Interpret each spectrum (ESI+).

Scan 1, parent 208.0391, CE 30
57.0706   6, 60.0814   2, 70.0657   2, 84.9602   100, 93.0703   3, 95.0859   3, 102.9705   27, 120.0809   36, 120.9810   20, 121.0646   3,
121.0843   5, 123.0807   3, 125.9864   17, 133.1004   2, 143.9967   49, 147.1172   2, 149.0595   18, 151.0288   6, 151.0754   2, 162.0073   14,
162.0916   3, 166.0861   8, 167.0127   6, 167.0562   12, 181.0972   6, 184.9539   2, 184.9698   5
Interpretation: Reads as calcium adduct ion (CaC7H10N3O2+). (p = 0.80) The spectrum may be mixed. Retention time: 9.2 min.

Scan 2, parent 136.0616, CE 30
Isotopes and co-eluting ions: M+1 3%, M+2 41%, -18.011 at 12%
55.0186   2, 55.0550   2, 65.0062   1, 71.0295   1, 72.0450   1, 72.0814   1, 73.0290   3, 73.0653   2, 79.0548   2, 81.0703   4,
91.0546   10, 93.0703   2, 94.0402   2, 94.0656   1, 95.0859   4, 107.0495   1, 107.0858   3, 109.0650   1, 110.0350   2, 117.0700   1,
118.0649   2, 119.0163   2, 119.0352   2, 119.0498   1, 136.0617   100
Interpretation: Tentative composition C5H6N5+. Retention time: 9.2 min.

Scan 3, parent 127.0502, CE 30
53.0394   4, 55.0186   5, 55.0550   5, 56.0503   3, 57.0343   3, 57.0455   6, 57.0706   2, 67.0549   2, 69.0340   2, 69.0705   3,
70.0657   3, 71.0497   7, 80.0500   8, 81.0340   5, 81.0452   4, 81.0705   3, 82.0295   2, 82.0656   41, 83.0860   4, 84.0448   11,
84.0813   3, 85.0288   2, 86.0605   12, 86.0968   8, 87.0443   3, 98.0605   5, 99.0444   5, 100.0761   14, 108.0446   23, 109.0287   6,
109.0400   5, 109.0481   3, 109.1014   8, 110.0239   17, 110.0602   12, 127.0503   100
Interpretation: C5H7N2O2+; most likely C5H6N2O2 as [M+H]+. No structure assigned. The spectrum may be mixed. Retention time: 9.2 min.

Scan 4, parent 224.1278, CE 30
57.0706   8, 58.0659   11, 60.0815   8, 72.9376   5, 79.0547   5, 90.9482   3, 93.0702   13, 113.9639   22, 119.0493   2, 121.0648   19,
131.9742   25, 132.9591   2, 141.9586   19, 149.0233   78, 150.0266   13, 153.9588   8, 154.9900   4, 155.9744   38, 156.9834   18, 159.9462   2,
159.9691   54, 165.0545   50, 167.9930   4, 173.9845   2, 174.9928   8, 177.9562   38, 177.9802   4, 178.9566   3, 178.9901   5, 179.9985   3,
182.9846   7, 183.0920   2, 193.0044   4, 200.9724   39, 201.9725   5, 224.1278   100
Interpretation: Tentative composition C12H18NO3+. Much of the strong signal is not assigned to this ion. The spectrum may be mixed. Retention time: 9.2 min.

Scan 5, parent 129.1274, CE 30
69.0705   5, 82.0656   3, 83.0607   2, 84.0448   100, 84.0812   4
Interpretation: Tentative composition C8H17O+. This ion alone may not settle the call. Much of the strong signal is not assigned to this ion. The spectrum may be mixed. Retention time: 9.2 min.

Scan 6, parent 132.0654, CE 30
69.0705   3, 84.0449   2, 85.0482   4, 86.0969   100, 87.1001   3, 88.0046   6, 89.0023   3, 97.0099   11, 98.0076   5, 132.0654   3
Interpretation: Tentative composition C5H10NO3+. Much of the strong signal is not assigned to this ion. The spectrum may be mixed. Retention time: 9.2 min.

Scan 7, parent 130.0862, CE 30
84.0448   100 C4H6NO+ (C2H6O lost), 84.0812   5 C5H10N+ (CH2O2 lost), 85.0481   3, 87.0044   29, 96.0096   9, 113.9639   4, 130.0863   3 C6H12NO2+ precursor
Interpretation: C6H12NO2+; most likely C6H11NO2 as [M+H]+. No structure assigned. (p = 0.82) The spectrum may be mixed. Retention time: 9.3 min.

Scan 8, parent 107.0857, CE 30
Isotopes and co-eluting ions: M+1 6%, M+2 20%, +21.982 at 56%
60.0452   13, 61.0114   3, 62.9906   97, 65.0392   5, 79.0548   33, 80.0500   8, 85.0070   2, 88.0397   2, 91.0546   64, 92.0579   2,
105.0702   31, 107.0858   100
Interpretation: Composition C8H11+; not identified further. Retention time: 9.3 min.

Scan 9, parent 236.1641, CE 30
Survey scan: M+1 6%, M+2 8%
91.0547   3, 104.1076   14 C5H14NO+, 107.0857   7 C8H11+, 113.0600   2, 118.0863   3, 120.0810   3, 131.0856   77 C10H11+, 133.0759   16, 143.9745   2, 172.9779   12,
177.0547   15, 177.0914   3, 190.9880   11, 191.1066   100 C12H15O2+ (C2H7N lost), 192.1100   7, 193.1196   2, 213.9225   2, 222.1402   6, 236.1646   47 C14H22NO2+ precursor
Interpretation: Tentative composition C14H22NO2+. The call may need more than this one scan. (p = 0.62). Retention time: 9.3 min.
Structure candidates for C14H22NO2 [M]+, most likely first: trimethyl-(4-oxo-4-phenylmethoxybutyl)azanium, C[N+](C)(C)CCCC(=O)OCc1ccccc1 (0.16); CC(C[N+](C)(C)C)OC(=O)Cc1ccccc1 (in silico) (0.03); something else (0.81)

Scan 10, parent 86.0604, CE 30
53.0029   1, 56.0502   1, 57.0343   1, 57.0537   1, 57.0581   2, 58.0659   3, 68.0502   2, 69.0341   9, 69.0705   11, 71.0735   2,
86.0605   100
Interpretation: Neutral losses: NH3 to 69.0341, CO to 58.0659. By mass alone: 69.0341 C4H5O+. Formula: undetermined. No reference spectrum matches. The spectrum may be mixed. Retention time: 9.3 min.

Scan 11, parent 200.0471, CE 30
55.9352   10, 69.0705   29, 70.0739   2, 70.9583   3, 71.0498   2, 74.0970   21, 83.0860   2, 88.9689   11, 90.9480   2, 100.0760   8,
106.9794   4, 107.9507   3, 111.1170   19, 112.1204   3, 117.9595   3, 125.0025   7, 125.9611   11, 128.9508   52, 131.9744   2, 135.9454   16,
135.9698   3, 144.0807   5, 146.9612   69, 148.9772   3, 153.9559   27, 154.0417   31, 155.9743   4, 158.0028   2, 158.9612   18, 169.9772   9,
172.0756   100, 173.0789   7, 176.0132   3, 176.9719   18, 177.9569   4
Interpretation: C9H11ClNO2+; most likely C9H10ClNO2 as [M+H]+. No structure assigned. Much of the strong signal is not assigned to this ion. The spectrum may be mixed. Retention time: 9.3 min.

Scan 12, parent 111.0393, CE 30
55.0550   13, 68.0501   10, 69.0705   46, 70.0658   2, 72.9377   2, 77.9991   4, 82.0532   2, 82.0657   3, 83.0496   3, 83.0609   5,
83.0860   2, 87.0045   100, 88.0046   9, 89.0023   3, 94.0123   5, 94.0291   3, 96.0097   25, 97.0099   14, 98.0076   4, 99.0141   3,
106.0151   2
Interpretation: Formula: undetermined. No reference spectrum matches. The spectrum may be mixed. Retention time: 9.3 min.

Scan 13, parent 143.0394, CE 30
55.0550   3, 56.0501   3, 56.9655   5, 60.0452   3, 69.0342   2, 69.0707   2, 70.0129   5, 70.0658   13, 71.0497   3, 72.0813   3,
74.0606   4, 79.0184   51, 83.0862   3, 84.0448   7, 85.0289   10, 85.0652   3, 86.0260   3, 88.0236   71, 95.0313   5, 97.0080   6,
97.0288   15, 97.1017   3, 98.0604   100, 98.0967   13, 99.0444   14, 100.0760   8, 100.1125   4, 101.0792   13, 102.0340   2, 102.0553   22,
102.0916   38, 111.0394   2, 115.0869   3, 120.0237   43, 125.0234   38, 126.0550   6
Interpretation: By mass alone: 98.0604 C5H8NO+, 84.0448 C4H6NO+, 70.0658 C4H8N+. Formula: undetermined. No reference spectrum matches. The spectrum may be mixed. Retention time: 9.3 min.

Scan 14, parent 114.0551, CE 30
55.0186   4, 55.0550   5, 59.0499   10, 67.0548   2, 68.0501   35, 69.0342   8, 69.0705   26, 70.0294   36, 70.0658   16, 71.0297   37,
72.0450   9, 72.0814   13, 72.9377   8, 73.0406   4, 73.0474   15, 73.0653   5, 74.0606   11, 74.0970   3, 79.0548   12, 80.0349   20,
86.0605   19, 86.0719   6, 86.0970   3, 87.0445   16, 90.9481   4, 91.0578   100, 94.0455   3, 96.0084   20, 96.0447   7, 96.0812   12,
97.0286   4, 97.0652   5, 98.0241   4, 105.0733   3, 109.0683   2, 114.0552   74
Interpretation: C5H8NO2+; most likely C5H7NO2 as [M+H]+. No structure assigned. The spectrum may be mixed. Retention time: 9.3 min.

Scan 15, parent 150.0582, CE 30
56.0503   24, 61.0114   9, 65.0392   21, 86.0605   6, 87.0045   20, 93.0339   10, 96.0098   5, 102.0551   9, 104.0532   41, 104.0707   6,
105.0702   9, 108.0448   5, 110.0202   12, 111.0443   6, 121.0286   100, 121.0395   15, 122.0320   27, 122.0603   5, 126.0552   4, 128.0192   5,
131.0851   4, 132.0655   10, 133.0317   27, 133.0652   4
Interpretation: Neutral losses: CH2O2 to 104.0532. By mass alone: 104.0707 C4H10NO2+, 102.0551 C4H8NO2+, 86.0605 C4H8NO+. Formula: undetermined. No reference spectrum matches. The spectrum may be mixed. Retention time: 9.3 min.

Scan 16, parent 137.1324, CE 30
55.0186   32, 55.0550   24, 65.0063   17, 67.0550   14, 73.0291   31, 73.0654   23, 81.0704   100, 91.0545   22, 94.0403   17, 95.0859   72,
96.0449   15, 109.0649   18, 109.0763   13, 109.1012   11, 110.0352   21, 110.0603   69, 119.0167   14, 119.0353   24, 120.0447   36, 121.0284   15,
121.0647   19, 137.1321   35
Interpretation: Composition C10H17+; not identified further. The spectrum may be mixed. Retention time: 9.3 min.

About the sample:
Organism or sample type: Mus musculus
Instrument: Thermo Q Exactive Orbitrap
Sample: treatment: sham surgery; method: positive mode; strain: C57BL/6; time: day 21 after surgery; material: kidney
Data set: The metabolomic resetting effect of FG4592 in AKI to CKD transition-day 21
